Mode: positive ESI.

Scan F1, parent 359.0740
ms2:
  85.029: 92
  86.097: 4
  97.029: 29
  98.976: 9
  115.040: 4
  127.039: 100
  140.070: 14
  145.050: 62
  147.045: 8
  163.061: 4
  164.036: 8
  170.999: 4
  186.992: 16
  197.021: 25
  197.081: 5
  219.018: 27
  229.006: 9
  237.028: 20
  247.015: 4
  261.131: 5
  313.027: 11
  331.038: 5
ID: Losses from the precursor: C6H10O5 to 197.021. Tentative composition C12H20ClO10+. Estimated probability 0.78. RT = 0.6 min

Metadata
Species: Zea mays
Instrument: Q-Exactive
Preparation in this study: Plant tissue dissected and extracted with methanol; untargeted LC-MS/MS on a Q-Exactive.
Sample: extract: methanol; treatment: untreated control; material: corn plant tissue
Dataset: Corn-Bacillus Interaction V
